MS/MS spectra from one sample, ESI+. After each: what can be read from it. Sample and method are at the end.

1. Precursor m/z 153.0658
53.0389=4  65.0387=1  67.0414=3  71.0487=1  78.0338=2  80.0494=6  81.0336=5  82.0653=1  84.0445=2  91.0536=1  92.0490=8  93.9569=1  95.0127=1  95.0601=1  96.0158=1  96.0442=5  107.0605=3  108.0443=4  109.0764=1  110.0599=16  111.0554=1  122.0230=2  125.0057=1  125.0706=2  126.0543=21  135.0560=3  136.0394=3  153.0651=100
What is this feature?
Fragments with one fitting formula: 125.0706 C6H9N2O+, 110.0599 C6H8NO+, 109.0764 C6H9N2+, 108.0443 C6H6NO+, 107.0605 C6H7N2+, 96.0442 C5H6NO+, 84.0445 C4H6NO+, 82.0653 C5H8N+, 81.0336 C5H5O+, 80.0494 C5H6N+, 78.0338 C5H4N+, 65.0387 C5H5+, 53.0389 C4H5+. Eluted at 451 s.

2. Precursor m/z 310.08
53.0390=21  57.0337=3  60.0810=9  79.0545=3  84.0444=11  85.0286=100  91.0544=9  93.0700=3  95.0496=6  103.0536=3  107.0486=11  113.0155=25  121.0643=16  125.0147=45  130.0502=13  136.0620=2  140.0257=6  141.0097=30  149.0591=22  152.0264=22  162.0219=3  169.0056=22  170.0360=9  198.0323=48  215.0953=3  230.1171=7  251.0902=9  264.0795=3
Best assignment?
Fragments with one fitting formula: 130.0502 C5H8NO3+, 95.0496 C6H7O+, 91.0544 C7H7+, 85.0286 C4H5O2+, 84.0444 C4H6NO+, 60.0810 C3H10N+, 53.0390 C4H5+. Possible markers: 85.0286 (the acylcarnitine marker). Eluted at 483 s.

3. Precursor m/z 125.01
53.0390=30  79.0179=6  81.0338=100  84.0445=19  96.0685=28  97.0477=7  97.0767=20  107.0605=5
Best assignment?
Fragments with one fitting formula: 79.0179 C5H3O+. Eluted at 453 s.

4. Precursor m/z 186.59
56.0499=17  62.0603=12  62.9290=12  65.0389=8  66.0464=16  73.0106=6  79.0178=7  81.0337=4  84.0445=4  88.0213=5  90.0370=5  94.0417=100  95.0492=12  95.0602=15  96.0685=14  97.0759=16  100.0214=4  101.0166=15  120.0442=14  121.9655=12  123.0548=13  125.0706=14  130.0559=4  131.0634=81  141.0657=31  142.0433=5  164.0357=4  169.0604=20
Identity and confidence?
Unknown. Eluted at 470 s.

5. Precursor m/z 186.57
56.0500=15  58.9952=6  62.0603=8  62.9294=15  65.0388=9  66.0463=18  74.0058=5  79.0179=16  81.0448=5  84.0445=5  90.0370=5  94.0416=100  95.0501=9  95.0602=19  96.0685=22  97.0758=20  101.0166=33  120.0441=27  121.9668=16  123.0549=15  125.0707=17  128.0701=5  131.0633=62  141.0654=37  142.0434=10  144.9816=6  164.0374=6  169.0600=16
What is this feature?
Not annotated. Eluted at 473 s.

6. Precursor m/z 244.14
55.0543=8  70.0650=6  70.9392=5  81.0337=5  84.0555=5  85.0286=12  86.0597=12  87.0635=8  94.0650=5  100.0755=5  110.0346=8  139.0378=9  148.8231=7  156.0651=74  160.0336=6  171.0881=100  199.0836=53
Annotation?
Fragments with one fitting formula: 171.0881 C6H11N4O2+, 110.0346 C4H4N3O+, 100.0755 C5H10NO+, 86.0597 C4H8NO+, 84.0555 C3H6N3+, 70.0650 C4H8N+. Eluted at 497 s.

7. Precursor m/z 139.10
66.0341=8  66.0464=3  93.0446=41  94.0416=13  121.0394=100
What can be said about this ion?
Fragments with one fitting formula: 66.0341 C4H4N+. Eluted at 444 s.

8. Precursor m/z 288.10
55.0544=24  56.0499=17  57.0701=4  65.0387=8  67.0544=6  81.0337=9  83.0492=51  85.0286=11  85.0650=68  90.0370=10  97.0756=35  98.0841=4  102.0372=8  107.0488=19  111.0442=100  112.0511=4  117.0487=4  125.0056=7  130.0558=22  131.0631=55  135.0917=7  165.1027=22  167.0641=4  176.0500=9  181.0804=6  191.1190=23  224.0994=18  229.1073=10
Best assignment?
Fragments with one fitting formula: 165.1027 C9H13N2O+, 135.0917 C8H11N2+, 111.0442 C6H7O2+, 107.0488 C7H7O+, 97.0756 C5H9N2+, 85.0650 C5H9O+, 85.0286 C4H5O2+, 83.0492 C5H7O+, 81.0337 C5H5O+, 67.0544 C5H7+, 65.0387 C5H5+, 56.0499 C3H6N+, 55.0544 C4H7+. Eluted at 453 s.

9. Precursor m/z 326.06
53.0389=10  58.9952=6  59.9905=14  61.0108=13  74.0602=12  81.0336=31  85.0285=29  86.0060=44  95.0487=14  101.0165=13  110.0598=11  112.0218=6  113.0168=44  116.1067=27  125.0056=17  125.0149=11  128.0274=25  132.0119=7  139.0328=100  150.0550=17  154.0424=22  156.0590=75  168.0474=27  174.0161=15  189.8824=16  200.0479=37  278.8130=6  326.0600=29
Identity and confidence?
Fragments with one fitting formula: 116.1067 C6H14NO+, 110.0598 C6H8NO+, 95.0487 C6H7O+, 85.0285 C4H5O2+, 81.0336 C5H5O+, 74.0602 C3H8NO+, 53.0389 C4H5+. Eluted at 488 s.

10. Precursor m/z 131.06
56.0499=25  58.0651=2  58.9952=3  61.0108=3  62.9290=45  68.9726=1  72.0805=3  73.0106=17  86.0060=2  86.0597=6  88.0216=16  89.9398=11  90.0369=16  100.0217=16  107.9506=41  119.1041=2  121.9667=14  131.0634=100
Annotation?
Fragments with one fitting formula: 56.0499 C3H6N+. Eluted at 467 s.

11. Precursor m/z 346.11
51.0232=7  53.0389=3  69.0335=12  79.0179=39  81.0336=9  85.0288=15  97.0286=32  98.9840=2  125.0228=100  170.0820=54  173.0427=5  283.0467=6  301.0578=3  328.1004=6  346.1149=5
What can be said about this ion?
Fragments with one fitting formula: 97.0286 C5H5O2+, 85.0288 C4H5O2+, 81.0336 C5H5O+, 79.0179 C5H3O+, 69.0335 C4H5O+, 51.0232 C4H3+. Eluted at 463 s.

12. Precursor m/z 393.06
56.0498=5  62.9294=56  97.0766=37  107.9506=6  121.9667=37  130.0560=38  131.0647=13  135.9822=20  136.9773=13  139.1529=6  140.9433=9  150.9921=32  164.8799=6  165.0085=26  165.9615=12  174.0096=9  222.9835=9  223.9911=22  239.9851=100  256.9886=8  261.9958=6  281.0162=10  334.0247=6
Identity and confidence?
Fragments with one fitting formula: 97.0766 C5H9N2+, 56.0498 C3H6N+. Eluted at 460 s.

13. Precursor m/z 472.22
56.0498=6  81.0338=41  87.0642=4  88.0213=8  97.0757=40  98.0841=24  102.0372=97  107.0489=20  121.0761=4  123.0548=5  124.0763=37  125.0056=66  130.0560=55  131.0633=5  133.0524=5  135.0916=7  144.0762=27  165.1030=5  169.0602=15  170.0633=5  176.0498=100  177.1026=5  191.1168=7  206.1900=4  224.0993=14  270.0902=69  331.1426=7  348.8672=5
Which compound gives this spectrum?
Fragments with one fitting formula: 135.0916 C8H11N2+, 107.0489 C7H7O+, 97.0757 C5H9N2+, 81.0338 C5H5O+, 56.0498 C3H6N+. Eluted at 462 s.

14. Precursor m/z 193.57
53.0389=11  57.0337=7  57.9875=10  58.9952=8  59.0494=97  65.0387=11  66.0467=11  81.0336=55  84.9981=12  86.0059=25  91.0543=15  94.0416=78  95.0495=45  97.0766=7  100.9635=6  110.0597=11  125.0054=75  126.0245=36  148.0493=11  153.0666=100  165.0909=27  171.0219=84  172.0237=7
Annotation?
No confident match or formula. Eluted at 445 s.

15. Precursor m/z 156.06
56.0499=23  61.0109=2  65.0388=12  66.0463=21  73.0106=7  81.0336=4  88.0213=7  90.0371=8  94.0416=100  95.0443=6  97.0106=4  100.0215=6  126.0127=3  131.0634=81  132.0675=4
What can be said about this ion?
Fragments with one fitting formula: 65.0388 C5H5+, 56.0499 C3H6N+. Eluted at 454 s.

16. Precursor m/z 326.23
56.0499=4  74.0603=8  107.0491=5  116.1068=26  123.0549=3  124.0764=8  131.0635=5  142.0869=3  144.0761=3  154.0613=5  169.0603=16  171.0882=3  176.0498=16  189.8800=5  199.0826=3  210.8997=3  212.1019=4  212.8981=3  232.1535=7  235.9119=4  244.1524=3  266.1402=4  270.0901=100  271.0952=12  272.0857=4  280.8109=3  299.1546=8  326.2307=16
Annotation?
Fragments with one fitting formula: 116.1068 C6H14NO+, 107.0491 C7H7O+, 74.0603 C3H8NO+. Eluted at 456 s.

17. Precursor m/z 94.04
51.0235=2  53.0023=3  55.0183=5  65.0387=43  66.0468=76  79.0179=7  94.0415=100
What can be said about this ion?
Fragments with one fitting formula: 79.0179 C5H3O+, 65.0387 C5H5+, 55.0183 C3H3O+. Eluted at 465 s.

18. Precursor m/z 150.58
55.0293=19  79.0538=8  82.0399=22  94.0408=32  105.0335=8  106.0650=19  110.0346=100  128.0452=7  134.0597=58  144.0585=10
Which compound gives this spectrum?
No confident match or formula. Eluted at 479 s.

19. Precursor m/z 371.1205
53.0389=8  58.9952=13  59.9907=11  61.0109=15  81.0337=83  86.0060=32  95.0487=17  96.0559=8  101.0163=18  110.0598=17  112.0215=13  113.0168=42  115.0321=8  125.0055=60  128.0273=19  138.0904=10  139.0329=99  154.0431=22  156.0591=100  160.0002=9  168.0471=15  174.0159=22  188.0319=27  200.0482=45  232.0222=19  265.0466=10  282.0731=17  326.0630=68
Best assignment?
Fragments with one fitting formula: 110.0598 C6H8NO+, 96.0559 C4H6N3+, 95.0487 C6H7O+, 81.0337 C5H5O+, 53.0389 C4H5+. Eluted at 500 s.

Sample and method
Organism: Homo sapiens
Instrument: Q Exactive
Study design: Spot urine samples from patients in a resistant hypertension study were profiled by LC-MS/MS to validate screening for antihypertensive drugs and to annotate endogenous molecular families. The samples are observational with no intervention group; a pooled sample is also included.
Sample: extract: chloroform/methanol/water (1:3:1); material: urine; smoking: NonSmoker; method: pHILIC, Q Exactive, positive mode MS/MS; clinical group: resistant hypertension patients
Project: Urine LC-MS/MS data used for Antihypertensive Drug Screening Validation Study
